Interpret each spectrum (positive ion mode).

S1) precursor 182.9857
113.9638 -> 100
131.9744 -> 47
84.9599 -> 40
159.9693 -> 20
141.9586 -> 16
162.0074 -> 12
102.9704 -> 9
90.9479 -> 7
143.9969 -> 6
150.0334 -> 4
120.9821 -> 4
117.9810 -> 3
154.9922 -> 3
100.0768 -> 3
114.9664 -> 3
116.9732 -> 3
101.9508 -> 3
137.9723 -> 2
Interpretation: Reads as inorganic or metal-containing ion. Observed at 4.5 min.

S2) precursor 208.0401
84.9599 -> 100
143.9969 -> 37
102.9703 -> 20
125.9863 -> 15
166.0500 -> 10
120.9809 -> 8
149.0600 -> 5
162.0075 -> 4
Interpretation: Probably not a sample metabolite as such: calcium adduct ion, CaC7H10N3O2+. Observed at 4.5 min.

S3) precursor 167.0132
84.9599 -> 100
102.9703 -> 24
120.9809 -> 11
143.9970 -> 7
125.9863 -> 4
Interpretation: Reads as inorganic or metal-containing ion. Observed at 4.5 min.

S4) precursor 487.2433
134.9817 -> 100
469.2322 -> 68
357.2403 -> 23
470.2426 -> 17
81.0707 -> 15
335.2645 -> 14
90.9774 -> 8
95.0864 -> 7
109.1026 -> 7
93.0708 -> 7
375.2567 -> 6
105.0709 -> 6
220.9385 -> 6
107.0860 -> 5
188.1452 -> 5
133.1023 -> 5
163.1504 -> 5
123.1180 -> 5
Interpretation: Ion formula probably C22H41NaO8P+. Observed at 4.5 min.
Annotated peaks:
  m/z 81.0707 C6H9+
  m/z 93.0708 C7H9+
  m/z 95.0864 C7H11+
  m/z 105.0709 C8H9+
  m/z 107.0860 C8H11+
  m/z 134.9817 CH5NaO4P+
  m/z 469.2322 C22H39NaO7P+ (loss of H2O)

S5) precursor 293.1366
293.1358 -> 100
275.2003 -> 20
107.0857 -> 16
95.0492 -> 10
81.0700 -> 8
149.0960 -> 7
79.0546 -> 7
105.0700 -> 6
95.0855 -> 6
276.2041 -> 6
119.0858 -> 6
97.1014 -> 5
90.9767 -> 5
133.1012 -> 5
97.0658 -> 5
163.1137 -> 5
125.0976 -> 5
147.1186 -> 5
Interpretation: Ion formula C14H22NaO5+; adduct and structure open. Another ion of the same compound would help confirm this. Observed at 4.5 min.
Annotated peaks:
  m/z 79.0546 C6H7+
  m/z 81.0700 C6H9+
  m/z 95.0492 C6H7O+ (loss of C8H15NaO4)
  m/z 95.0855 C7H11+ (loss of C7H11NaO5)
  m/z 97.0658 C6H9O+ (loss of C8H13NaO4)
  m/z 97.1014 C7H13+ (loss of C7H9NaO5)
  m/z 105.0700 C8H9+ (loss of C6H13NaO5)
  m/z 107.0857 C8H11+ (loss of C6H11NaO5)
  m/z 119.0858 C9H11+ (loss of C5H11NaO5)
  m/z 133.1012 C10H13+ (loss of C4H9NaO5)
  m/z 149.0960 C10H13O+ (loss of C4H9NaO4)
  m/z 293.1358 C14H22NaO5+ (precursor)

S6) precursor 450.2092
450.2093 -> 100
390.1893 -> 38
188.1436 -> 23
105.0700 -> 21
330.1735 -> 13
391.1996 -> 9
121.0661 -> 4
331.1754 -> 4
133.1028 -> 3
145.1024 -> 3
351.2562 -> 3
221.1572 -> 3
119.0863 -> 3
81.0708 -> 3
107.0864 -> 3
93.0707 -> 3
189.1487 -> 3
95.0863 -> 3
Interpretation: Losses from the precursor: C2H4O2 to 390.1893. Fragments with one fitting formula: 119.0863 C9H11+, 105.0700 C8H9+, 95.0863 C7H11+, 93.0707 C7H9+, 81.0708 C6H9+. Observed at 4.5 min.

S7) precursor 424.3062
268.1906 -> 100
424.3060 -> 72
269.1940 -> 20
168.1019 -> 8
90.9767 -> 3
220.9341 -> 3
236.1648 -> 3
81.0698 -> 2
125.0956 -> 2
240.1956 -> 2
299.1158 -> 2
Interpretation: Ion formula probably C24H42NO5+. Another ion of the same compound would help confirm this. Observed at 4.5 min.
Annotated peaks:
  m/z 168.1019 C9H14NO2+
  m/z 268.1906 C15H26NO3+ (loss of C9H16O2)
  m/z 424.3060 C24H42NO5+ (precursor)

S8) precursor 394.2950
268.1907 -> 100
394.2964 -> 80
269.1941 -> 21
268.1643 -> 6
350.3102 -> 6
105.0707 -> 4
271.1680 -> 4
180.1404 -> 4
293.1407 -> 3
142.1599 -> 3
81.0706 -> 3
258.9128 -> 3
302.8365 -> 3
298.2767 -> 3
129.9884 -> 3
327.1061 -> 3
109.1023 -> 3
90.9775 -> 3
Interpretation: Ion formula probably C23H40NO4+. This scan alone may not settle the call. Observed at 4.5 min.
Annotated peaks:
  m/z 268.1907 C15H26NO3+ (loss of C8H14O)
  m/z 394.2964 C23H40NO4+ (precursor)

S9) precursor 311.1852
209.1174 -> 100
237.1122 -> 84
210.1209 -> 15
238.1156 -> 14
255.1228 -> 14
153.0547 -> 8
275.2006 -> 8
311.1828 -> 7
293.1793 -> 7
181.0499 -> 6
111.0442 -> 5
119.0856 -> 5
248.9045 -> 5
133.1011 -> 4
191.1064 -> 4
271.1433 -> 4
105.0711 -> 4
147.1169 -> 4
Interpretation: Likely formula C17H26O5 ([M+H]+, ion C17H27O5+). Observed at 4.5 min.
Annotated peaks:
  m/z 111.0442 C6H7O2+
  m/z 119.0856 C9H11+ (loss of C8H16O5)
  m/z 133.1011 C10H13+ (loss of C7H14O5)
  m/z 153.0547 C8H9O3+ (loss of C9H18O2)
  m/z 181.0499 C9H9O4+ (loss of C8H18O)
  m/z 191.1064 C12H15O2+ (loss of C5H12O3)
  m/z 209.1174 C12H17O3+ (loss of C5H10O2)
  m/z 237.1122 C13H17O4+ (loss of C4H10O)
  m/z 255.1228 C13H19O5+ (loss of C4H8)
  m/z 311.1828 C17H27O5+ (precursor)

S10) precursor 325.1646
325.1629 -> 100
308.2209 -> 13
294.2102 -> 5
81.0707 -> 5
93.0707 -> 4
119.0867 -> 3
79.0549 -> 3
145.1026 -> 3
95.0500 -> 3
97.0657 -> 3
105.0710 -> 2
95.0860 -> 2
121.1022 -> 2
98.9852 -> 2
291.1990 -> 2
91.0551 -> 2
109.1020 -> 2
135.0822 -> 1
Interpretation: Ion formula probably C17H25O6+. This scan alone may not settle the call. Observed at 4.6 min.

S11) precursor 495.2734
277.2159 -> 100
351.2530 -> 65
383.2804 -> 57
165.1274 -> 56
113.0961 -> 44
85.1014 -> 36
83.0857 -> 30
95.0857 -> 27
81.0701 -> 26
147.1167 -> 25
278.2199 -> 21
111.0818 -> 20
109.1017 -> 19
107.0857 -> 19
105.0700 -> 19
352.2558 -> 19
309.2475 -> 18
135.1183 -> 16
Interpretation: Fragments with one fitting formula: 147.1167 C11H15+, 113.0961 C7H13O+, 109.1017 C8H13+, 107.0857 C8H11+, 105.0700 C8H9+, 95.0857 C7H11+, 85.1014 C6H13+, 83.0857 C6H11+, 81.0701 C6H9+. Observed at 4.6 min.

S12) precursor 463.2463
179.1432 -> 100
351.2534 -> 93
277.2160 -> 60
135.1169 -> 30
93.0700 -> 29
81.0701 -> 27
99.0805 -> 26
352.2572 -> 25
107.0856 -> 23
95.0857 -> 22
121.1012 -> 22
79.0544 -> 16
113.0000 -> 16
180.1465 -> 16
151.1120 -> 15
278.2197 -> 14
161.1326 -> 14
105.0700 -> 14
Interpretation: Fragments with one fitting formula: 161.1326 C12H17+, 151.1120 C10H15O+, 135.1169 C10H15+, 121.1012 C9H13+, 107.0856 C8H11+, 105.0700 C8H9+, 99.0805 C6H11O+, 95.0857 C7H11+, 93.0700 C7H9+, 81.0701 C6H9+, 79.0544 C6H7+. Observed at 4.6 min.

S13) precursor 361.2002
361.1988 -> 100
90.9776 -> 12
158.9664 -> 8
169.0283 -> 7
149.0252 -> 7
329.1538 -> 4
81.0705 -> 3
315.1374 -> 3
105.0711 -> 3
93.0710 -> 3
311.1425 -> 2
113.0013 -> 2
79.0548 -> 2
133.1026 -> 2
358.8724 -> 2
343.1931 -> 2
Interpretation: Fragments with one fitting formula: 81.0705 C6H9+, 79.0548 C6H7+. Observed at 4.6 min.

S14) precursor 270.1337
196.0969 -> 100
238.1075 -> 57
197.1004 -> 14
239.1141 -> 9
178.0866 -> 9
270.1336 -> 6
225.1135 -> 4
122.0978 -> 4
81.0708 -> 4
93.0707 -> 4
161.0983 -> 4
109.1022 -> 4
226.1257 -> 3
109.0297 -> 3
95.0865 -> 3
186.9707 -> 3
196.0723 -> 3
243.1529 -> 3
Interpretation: Ion formula probably C13H20NO5+. Observed at 4.6 min.
Annotated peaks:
  m/z 178.0866 C10H12NO2+ (loss of C3H8O3)
  m/z 196.0969 C10H14NO3+ (loss of C3H6O2)
  m/z 238.1075 C12H16NO4+ (loss of CH4O)
  m/z 270.1336 C13H20NO5+ (precursor)

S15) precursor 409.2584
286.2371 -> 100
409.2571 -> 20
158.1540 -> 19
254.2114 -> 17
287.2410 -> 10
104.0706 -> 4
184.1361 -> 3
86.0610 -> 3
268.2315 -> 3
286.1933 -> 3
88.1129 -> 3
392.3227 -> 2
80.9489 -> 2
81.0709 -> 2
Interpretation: Ion formula probably C23H37O6+. This scan alone may not settle the call. Observed at 4.6 min.

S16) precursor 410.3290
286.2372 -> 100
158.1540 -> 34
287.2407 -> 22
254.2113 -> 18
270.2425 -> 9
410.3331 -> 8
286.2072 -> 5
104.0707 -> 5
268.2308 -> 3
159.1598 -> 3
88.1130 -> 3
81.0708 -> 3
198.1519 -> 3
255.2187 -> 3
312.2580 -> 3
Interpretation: Ion formula probably C24H44NO4+. This scan alone may not settle the call. Observed at 4.6 min.
Annotated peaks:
  m/z 104.0707 C4H10NO2+
  m/z 158.1540 C9H20NO+
  m/z 254.2113 C15H28NO2+ (loss of C9H16O2)
  m/z 270.2425 C16H32NO2+ (loss of C8H12O2)
  m/z 286.2372 C16H32NO3+ (loss of C8H12O)

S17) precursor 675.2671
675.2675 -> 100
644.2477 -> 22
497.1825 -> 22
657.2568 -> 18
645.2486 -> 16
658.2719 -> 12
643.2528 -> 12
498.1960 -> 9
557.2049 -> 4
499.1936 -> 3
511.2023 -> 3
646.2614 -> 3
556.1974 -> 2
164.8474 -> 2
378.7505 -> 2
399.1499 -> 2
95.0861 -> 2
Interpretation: Losses from the precursor: H2O to 657.2568. Fragments with one fitting formula: 95.0861 C7H11+. Ranked ion formulas (unconfirmed): C38H40N2NaO8+ (score 0.41, explains 81%). Observed at 4.6 min.

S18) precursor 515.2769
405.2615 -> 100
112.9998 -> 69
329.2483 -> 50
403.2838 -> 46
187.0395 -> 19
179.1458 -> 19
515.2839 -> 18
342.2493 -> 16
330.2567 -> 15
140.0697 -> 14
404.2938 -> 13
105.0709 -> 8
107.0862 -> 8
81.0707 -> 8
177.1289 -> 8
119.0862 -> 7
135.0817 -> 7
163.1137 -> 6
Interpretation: Fragments with one fitting formula: 119.0862 C9H11+, 107.0862 C8H11+, 81.0707 C6H9+. Observed at 4.6 min.

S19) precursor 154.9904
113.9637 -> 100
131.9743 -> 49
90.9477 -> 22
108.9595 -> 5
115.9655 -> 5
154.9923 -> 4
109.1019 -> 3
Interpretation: Reads as inorganic or metal-containing ion. Observed at 4.6 min.

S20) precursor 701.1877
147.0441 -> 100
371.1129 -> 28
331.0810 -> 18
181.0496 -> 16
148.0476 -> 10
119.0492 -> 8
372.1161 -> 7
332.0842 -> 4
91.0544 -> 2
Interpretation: Ranked ion formulas (unconfirmed): C25H37N2O21+ (score 0.14, explains 95%). Observed at 4.6 min.

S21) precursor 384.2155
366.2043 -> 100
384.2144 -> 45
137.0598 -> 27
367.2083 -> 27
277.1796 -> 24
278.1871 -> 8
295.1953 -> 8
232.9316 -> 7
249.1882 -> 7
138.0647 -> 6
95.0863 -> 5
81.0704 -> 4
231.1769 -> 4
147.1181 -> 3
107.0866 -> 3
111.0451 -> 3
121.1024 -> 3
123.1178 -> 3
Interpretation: Likely formula C21H31NO4 ([M+Na]+, ion C21H31NNaO4+). This scan alone may not settle the call. Observed at 4.6 min.
Annotated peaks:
  m/z 81.0704 C6H9+
  m/z 95.0863 C7H11+
  m/z 137.0598 C8H9O2+
  m/z 277.1796 C17H25O3+ (loss of C4H6NNaO)
  m/z 278.1871 C18H25NNa+ (loss of C3H6O4)
  m/z 366.2043 C21H29NNaO3+ (loss of H2O)
  m/z 384.2144 C21H31NNaO4+ (precursor)

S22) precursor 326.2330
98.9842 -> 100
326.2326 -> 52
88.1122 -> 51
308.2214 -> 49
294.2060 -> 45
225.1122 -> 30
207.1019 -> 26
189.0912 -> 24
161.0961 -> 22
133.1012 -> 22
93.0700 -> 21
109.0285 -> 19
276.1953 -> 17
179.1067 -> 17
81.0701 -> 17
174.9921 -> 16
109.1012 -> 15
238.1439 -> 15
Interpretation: Likely formula C18H31NO4 ([M+H]+, ion C18H32NO4+). Observed at 4.6 min.
Annotated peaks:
  m/z 81.0701 C6H9+
  m/z 88.1122 C5H14N+
  m/z 93.0700 C7H9+
  m/z 109.0285 C6H5O2+
  m/z 109.1012 C8H13+
  m/z 133.1012 C10H13+ (loss of C8H19NO4)
  m/z 161.0961 C11H13O+ (loss of C7H19NO3)
  m/z 179.1067 C11H15O2+ (loss of C7H17NO2)
  m/z 225.1122 C12H17O4+ (loss of C6H15N)
  m/z 238.1439 C13H20NO3+ (loss of C5H12O)
  m/z 276.1953 C17H26NO2+ (loss of CH6O2)
  m/z 294.2060 C17H28NO3+ (loss of CH4O)
  m/z 308.2214 C18H30NO3+ (loss of H2O)
  m/z 326.2326 C18H32NO4+ (precursor)

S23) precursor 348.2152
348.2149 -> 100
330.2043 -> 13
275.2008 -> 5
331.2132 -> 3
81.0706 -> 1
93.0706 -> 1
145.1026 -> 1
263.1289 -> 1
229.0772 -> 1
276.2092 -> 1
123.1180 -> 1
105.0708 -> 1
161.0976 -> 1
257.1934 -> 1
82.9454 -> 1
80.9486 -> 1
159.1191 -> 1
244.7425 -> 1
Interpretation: Likely formula C18H31NO4 ([M+Na]+, ion C18H31NNaO4+). Likely class: Fatty Acyls. Observed at 4.7 min.
Annotated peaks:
  m/z 81.0706 C6H9+
  m/z 93.0706 C7H9+
  m/z 105.0708 C8H9+
  m/z 275.2008 C18H27O2+ (loss of H4NNaO2)
  m/z 330.2043 C18H29NNaO3+ (loss of H2O)
  m/z 331.2132 C18H30NNaO3+•
  m/z 348.2149 C18H31NNaO4+ (precursor)

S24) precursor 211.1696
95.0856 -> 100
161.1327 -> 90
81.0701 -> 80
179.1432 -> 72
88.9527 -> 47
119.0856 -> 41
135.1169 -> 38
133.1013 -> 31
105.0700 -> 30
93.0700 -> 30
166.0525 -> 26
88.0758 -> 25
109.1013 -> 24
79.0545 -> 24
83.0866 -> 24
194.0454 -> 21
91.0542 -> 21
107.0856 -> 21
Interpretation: A weak lead: FA 12:2 methyl ester, C13H22O2, [M+H]+. Observed at 4.7 min.
Annotated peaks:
  m/z 79.0545 C6H7+ (loss of C7H16O2)
  m/z 81.0701 C6H9+ (loss of C7H14O2)
  m/z 83.0866 C6H11+ (loss of C7H12O2)
  m/z 91.0542 C7H7+ (loss of C6H16O2)
  m/z 93.0700 C7H9+ (loss of C6H14O2)
  m/z 95.0856 C7H11+ (loss of C6H12O2)
  m/z 105.0700 C8H9+ (loss of C5H14O2)
  m/z 107.0856 C8H11+ (loss of C5H12O2)
  m/z 109.1013 C8H13+ (loss of C5H10O2)
  m/z 133.1013 C10H13+ (loss of C3H10O2)
  m/z 135.1169 C10H15+ (loss of C3H8O2)
  m/z 161.1327 C12H17+ (loss of CH6O2)
  m/z 179.1432 C12H19O+ (loss of CH4O)

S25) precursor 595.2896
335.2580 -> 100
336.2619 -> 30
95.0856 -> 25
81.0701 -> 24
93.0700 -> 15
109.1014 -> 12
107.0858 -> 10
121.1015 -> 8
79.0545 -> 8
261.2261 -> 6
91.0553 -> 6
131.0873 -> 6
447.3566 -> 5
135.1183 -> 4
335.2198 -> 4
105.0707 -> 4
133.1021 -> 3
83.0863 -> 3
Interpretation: Likely the lipid LPI 18:3 (C27H47O12P, [M+H]+). Observed at 4.7 min.
Annotated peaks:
  m/z 79.0545 C6H7+
  m/z 81.0701 C6H9+
  m/z 93.0700 C7H9+
  m/z 95.0856 C7H11+
  m/z 105.0707 C8H9+
  m/z 107.0858 C8H11+
  m/z 109.1014 C8H13+
  m/z 121.1015 C9H13+
  m/z 335.2580 C21H35O3+

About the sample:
Organism or sample type: Zea mays with Bacillus subtilis
Acquired on: Q-Exactive
Preparation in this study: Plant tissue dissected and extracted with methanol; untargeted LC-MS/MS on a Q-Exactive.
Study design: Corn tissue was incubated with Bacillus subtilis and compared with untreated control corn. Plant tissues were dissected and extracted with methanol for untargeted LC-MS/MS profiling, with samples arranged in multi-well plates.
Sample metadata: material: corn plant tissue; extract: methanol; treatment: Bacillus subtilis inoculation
Dataset: Corn-Bacillus Interaction V
Keywords: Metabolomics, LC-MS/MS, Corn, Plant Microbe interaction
